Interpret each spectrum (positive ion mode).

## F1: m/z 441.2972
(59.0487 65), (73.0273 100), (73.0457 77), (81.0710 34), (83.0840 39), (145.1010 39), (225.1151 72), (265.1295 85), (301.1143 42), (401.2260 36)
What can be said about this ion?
The ion is C26H42NaO4+. A better scan would help confirm this. Much of the strong signal is not assigned to this ion. Retention time: 9.4 min.

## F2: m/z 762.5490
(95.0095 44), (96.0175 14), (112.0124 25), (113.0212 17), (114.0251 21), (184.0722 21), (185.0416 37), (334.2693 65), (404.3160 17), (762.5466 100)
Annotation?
No confident formula. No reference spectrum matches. Retention time: 9.7 min.

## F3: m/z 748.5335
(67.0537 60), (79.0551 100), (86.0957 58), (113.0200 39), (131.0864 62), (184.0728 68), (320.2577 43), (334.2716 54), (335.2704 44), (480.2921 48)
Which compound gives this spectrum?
By mass alone: 86.0957 C5H12N+, 67.0537 C5H7+. No confident formula. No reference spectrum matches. Retention time: 9.2 min.

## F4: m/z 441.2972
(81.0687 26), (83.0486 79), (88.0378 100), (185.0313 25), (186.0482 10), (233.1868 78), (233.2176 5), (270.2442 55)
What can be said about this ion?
The ion is C26H42NaO4+. A better scan would help confirm this. Retention time: 9.5 min.

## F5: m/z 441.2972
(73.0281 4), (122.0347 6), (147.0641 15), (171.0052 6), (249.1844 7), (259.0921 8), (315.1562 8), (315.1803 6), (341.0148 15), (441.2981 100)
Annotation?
Best ion formula, uncertain: C26H42NaO4+. A better scan would help confirm this. Retention time: 9.4 min.

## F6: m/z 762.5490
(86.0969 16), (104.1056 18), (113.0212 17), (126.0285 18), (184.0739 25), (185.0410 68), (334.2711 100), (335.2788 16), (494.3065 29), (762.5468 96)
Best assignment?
By mass alone: 86.0969 C5H12N+. No confident formula. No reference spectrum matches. Retention time: 9.6 min.

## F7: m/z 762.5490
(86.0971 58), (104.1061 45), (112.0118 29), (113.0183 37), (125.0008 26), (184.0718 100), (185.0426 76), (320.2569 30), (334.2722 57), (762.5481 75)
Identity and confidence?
By mass alone: 104.1061 C5H14NO+, 86.0971 C5H12N+. Commonly read as 104.1061 (choline), though other structures fit. No confident formula. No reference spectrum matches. Retention time: 9.5 min.

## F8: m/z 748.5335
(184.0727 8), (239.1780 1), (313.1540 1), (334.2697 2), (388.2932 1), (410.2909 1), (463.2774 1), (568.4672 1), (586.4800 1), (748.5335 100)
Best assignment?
Precursor loses C6H10O5 to 586.4800, C6H12O6 to 568.4672. No confident formula. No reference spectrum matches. Retention time: 9.3 min.

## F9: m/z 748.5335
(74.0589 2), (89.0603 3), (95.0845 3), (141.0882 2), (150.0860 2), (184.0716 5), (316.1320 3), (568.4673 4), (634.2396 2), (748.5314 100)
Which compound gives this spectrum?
Precursor loses C6H12O6 to 568.4673. By mass alone: 89.0603 C4H9O2+. Commonly read as 89.0603 (polyethylene glycol unit), though other structures fit. No confident formula. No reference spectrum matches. Retention time: 9.3 min.

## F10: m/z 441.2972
(57.0697 100) C4H9+, (109.0993 31), (207.0329 68), (207.0628 4) C9H12NaO4+, (370.2504 8)
Which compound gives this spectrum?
The ion is C26H42NaO4+. Likely class: Benzene and substituted derivatives. A better scan would help confirm this. Retention time: 9.6 min.
Structure candidates for C26H42O4 [M+Na]+, most likely first: Diisononyl phthalate, CC(C)CCCCCCOC(=O)c1ccccc1C(=O)OCCCCCCC(C)C 30%; Bis(3,5,5-trimethylhexyl) phthalate, CC(CCOC(=O)c1ccccc1C(=O)OCCC(C)CC(C)(C)C)CC(C)(C)C 6%; Di(2,6-dimethyl-4-heptyl) phthalate, CC(C)CC(CC(C)C)OC(=O)c1ccccc1C(=O)OC(CC(C)C)CC(C)C 4%; bis(2,5-dimethylheptyl) benzene-1,2-dicarboxylate, CCC(C)CCC(C)COC(=O)c1ccccc1C(=O)OCC(C)CCC(C)CC 3%; something else 57%

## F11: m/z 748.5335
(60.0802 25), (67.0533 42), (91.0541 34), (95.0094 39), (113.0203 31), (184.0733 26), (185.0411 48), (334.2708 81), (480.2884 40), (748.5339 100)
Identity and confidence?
By mass alone: 91.0541 C7H7+, 67.0533 C5H7+, 60.0802 C3H10N+. Commonly read as 91.0541 (benzyl or tropylium), though other structures fit. No confident formula. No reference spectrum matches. Retention time: 9.3 min.

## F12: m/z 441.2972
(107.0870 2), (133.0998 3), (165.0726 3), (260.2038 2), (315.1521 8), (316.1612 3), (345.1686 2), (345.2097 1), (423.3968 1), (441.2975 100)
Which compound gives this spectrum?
Best ion formula, uncertain: C26H42NaO4+. Retention time: 9.6 min.

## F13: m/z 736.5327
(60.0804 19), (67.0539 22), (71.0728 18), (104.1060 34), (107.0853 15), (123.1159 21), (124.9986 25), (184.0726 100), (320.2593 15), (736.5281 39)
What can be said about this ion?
By mass alone: 123.1159 C9H15+, 107.0853 C8H11+, 104.1060 C5H14NO+, 67.0539 C5H7+, 60.0804 C3H10N+. Commonly read as 104.1060 (choline), though other structures fit. No confident formula. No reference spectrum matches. Retention time: 9.4 min.

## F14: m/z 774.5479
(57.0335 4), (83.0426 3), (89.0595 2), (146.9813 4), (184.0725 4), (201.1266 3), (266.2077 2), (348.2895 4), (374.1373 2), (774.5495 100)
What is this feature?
By mass alone: 89.0595 C4H9O2+, 57.0335 C3H5O+. Commonly read as 89.0595 (polyethylene glycol unit), though other structures fit. No confident formula. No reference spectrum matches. Retention time: 9.6 min.

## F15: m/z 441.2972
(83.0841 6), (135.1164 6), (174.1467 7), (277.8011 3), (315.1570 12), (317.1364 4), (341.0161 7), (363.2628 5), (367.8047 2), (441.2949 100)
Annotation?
C26H42NaO4+; most likely C26H42O4 as [M+Na]+. No structure assigned. Retention time: 9.5 min.

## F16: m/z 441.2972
(97.1003 24) C7H13+, (154.1210 95), (173.0400 33), (222.1403 100) C17H18+•, (371.2174 12) C21H32NaO4+, (371.2641 5)
What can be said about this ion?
[M+Na]+ of C26H42O4; a weak lead is Diisononyl phthalate, CC(C)CCCCCCOC(=O)c1ccccc1C(=O)OCCCCCCC(C)C or something close to it. Likely class: Benzene and substituted derivatives. A better scan would help confirm this. Retention time: 9.5 min.
Structure candidates for C26H42O4 [M+Na]+, most likely first: Diisononyl phthalate, CC(C)CCCCCCOC(=O)c1ccccc1C(=O)OCCCCCCC(C)C 52%; bis(2-ethylheptyl) benzene-1,2-dicarboxylate, CCCCCC(CC)COC(=O)c1ccccc1C(=O)OCC(CC)CCCCC 4%; something else 44%

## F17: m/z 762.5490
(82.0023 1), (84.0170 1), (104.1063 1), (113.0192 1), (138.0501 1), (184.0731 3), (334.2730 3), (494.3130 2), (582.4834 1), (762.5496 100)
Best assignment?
Precursor loses C6H12O6 to 582.4834. By mass alone: 104.1063 C5H14NO+. Commonly read as 104.1063 (choline), though other structures fit. No confident formula. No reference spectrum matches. Retention time: 9.6 min.

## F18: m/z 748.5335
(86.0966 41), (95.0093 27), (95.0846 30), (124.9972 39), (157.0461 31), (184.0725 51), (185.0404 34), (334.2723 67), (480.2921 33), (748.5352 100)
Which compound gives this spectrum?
By mass alone: 95.0846 C7H11+, 86.0966 C5H12N+. No confident formula. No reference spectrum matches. Retention time: 9.3 min.

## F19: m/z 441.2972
(69.0341 50) C4H5O+, (71.0846 100) C5H11+, (73.0278 64) C3H5O2+, (73.0479 89), (95.0837 39), (117.0690 20) C9H9+, (119.0836 26), (181.1236 24), (315.1547 13), (386.1885 16)
What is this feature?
C26H42NaO4+; most likely C26H42O4 as [M+Na]+. No structure assigned. Likely class: Benzene and substituted derivatives. A better scan would help confirm this. Retention time: 9.5 min.
Structure candidates for C26H42O4 [M+Na]+, most likely first: Diisononyl phthalate, CC(C)CCCCCCOC(=O)c1ccccc1C(=O)OCCCCCCC(C)C 35%; Bis(3,5,5-trimethylhexyl) phthalate, CC(CCOC(=O)c1ccccc1C(=O)OCCC(C)CC(C)(C)C)CC(C)(C)C 4%; Dinonyl phthalate, CCCCCCCCCOC(=O)c1ccccc1C(=O)OCCCCCCCCC 3%; 2-O-(4-methyloctyl) 1-O-nonyl benzene-1,2-dicarboxylate, CCCCCCCCCOC(=O)c1ccccc1C(=O)OCCCC(C)CCCC 3%; something else 55%

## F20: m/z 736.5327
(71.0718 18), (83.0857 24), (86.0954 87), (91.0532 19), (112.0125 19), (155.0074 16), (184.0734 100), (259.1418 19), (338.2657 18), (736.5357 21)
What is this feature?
By mass alone: 83.0857 C6H11+. No confident formula. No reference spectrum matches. Retention time: 9.4 min.

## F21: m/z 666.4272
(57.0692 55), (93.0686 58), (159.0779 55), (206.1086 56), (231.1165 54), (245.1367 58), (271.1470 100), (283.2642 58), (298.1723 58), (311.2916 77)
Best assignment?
By mass alone: 57.0692 C4H9+. No confident formula. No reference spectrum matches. Retention time: 9.4 min.

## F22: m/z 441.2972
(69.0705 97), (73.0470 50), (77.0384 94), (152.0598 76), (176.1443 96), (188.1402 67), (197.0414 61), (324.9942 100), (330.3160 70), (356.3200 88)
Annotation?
Best ion formula, uncertain: C26H42NaO4+. A better scan would help confirm this. Retention time: 9.5 min.

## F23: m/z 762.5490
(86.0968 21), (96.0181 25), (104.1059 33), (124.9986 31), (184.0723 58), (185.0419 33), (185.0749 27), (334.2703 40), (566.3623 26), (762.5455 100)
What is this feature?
By mass alone: 86.0968 C5H12N+. No confident formula. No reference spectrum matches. Retention time: 9.5 min.

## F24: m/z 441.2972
(73.0485 2), (116.0517 6), (156.1437 2), (191.1779 2), (198.2236 2), (271.1625 4), (271.2400 5), (273.2198 3), (315.1553 14) C17H24NaO4+, (441.2963 100) C26H42NaO4+ (precursor)
Best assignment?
C26H42NaO4+; most likely C26H42O4 as [M+Na]+. No structure assigned. Likely class: Benzene and substituted derivatives. Retention time: 9.5 min.
Structure candidates for C26H42O4 [M+Na]+, most likely first: Diisononyl phthalate, CC(C)CCCCCCOC(=O)c1ccccc1C(=O)OCCCCCCC(C)C 44%; Bis(3,5,5-trimethylhexyl) phthalate, CC(CCOC(=O)c1ccccc1C(=O)OCCC(C)CC(C)(C)C)CC(C)(C)C 4%; CCCCC(CC)CCOC(=O)c1ccccc1C(=O)OCC(C)CCC(C)CC 4%; Dinonyl phthalate, CCCCCCCCCOC(=O)c1ccccc1C(=O)OCCCCCCCCC 3%; something else 45%

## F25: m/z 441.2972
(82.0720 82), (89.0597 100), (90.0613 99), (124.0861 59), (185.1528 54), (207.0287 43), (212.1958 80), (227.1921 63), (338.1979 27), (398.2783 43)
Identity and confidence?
The ion is C26H42NaO4+. A better scan would help confirm this. Much of the strong signal is not assigned to this ion. Retention time: 9.5 min.

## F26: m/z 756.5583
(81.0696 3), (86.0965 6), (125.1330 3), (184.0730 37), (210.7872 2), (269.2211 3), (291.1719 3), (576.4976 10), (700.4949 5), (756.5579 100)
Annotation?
Precursor loses C4H8 to 700.4949, C6H12O6 to 576.4976. By mass alone: 125.1330 C9H17+, 86.0965 C5H12N+, 81.0696 C6H9+. No confident formula. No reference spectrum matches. Retention time: 9.3 min.

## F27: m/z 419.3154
(57.0698 65) C4H9+, (65.0391 16) C5H5+, (71.0849 22) C5H11+, (79.0539 10) C6H7+, (121.0274 68) C7H5O2+, (149.0222 100) C8H5O3+, (170.1093 14) C13H14+•, (186.0491 16), (187.0519 9), (202.0966 11)
What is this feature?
C26H43O4+; most likely C26H42O4 as [M+H]+. No structure assigned. A better scan would help confirm this. Retention time: 9.3 min.
Structure candidates for C26H42O4 [M+H]+, most likely first: Diisononyl phthalate, CC(C)CCCCCCOC(=O)c1ccccc1C(=O)OCCCCCCC(C)C 5%; Bis(3,5,5-trimethylhexyl) phthalate, CC(CCOC(=O)c1ccccc1C(=O)OCCC(C)CC(C)(C)C)CC(C)(C)C 5%; CC(C)CCCCCCCOC(=O)c1ccccc1C(=O)OCCCCCC(C)C 3%; something else 87%

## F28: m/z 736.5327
(57.0713 2), (67.0533 4) C5H7+, (86.0944 3), (93.0692 4) C7H9+, (184.0727 59) C5H15NO4P+, (197.0952 2), (234.1118 3) C13H16NO3+, (482.3080 6), (554.4512 2), (736.5319 100) C42H75NO7P+ (precursor)
Best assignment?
C42H75NO7P+; most likely C42H74NO7P as [M+H]+. No structure assigned. Retention time: 9.4 min.

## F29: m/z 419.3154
(57.0702 78) C4H9+, (65.0379 28) C5H5+, (93.0335 13) C6H5O+, (93.0682 12), (121.0276 28) C7H5O2+, (122.0308 14), (149.0238 100) C8H5O3+, (150.0259 16), (170.0961 13), (179.0202 13)
What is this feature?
[M+H]+ of C26H42O4; a weak lead is Diisononyl phthalate, CC(C)CCCCCCOC(=O)c1ccccc1C(=O)OCCCCCCC(C)C or something close to it. Retention time: 9.3 min.
Structure candidates for C26H42O4 [M+H]+, most likely first: Diisononyl phthalate, CC(C)CCCCCCOC(=O)c1ccccc1C(=O)OCCCCCCC(C)C 57%; CC(C)CCCCCCCOC(=O)c1ccccc1C(=O)OCCCCCC(C)C 6%; Dinonyl phthalate, CCCCCCCCCOC(=O)c1ccccc1C(=O)OCCCCCCCCC 5%; Bis(3,5,5-trimethylhexyl) phthalate, CC(CCOC(=O)c1ccccc1C(=O)OCCC(C)CC(C)(C)C)CC(C)(C)C 5%; CC(C)CCCCCCCCOC(=O)c1ccccc1C(=O)OCCCCC(C)C 4%; something else 23%

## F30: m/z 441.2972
(73.0276 1) C3H5O2+, (89.0586 1), (113.0400 1), (125.0584 2), (171.0010 2), (185.1532 3) C11H21O2+, (277.2184 2), (315.1547 13) C17H24NaO4+, (382.0553 2), (441.2961 100) C26H42NaO4+ (precursor)
What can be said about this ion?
C26H42NaO4+; most likely C26H42O4 as [M+Na]+. No structure assigned. Likely class: Benzene and substituted derivatives. Retention time: 9.5 min.
Structure candidates for C26H42O4 [M+Na]+, most likely first: Diisononyl phthalate, CC(C)CCCCCCOC(=O)c1ccccc1C(=O)OCCCCCCC(C)C 30%; bis(2-ethylheptyl) benzene-1,2-dicarboxylate, CCCCCC(CC)COC(=O)c1ccccc1C(=O)OCC(CC)CCCCC 7%; Bis(3,5,5-trimethylhexyl) phthalate, CC(CCOC(=O)c1ccccc1C(=O)OCCC(C)CC(C)(C)C)CC(C)(C)C 5%; something else 58%

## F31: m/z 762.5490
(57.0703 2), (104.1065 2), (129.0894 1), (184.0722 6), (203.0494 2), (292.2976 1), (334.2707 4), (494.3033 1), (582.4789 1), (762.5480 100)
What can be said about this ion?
By mass alone: 104.1065 C5H14NO+, 57.0703 C4H9+. Commonly read as 104.1065 (choline), though other structures fit. No confident formula. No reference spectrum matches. Retention time: 9.7 min.

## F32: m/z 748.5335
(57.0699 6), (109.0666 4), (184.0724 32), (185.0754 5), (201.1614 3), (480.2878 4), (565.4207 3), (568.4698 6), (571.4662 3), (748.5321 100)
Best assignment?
Precursor loses C6H12O6 to 568.4698. By mass alone: 57.0699 C4H9+. No confident formula. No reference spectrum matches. Retention time: 9.2 min.

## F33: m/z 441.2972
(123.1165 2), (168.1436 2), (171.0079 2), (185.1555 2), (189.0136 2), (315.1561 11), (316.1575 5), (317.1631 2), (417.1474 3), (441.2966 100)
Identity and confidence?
[M+Na]+ of C26H42O4; probably Diisononyl phthalate, CC(C)CCCCCCOC(=O)c1ccccc1C(=O)OCCCCCCC(C)C or a near isomer. Retention time: 9.6 min.

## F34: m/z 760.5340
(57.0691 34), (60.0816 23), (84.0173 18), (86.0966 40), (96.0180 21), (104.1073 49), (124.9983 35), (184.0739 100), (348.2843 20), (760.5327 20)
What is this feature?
By mass alone: 104.1073 C5H14NO+, 86.0966 C5H12N+, 60.0816 C3H10N+, 57.0691 C4H9+. Commonly read as 104.1073 (choline), though other structures fit. No confident formula. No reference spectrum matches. Retention time: 9.3 min.

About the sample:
Source: Tunicata
Instrument: 6545 Q-TOF LC/MS
Preparation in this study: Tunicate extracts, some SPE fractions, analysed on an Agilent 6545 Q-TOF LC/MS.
Material: tunicate
Method: Agilent 6545 Q-TOF LC/MS
Dataset: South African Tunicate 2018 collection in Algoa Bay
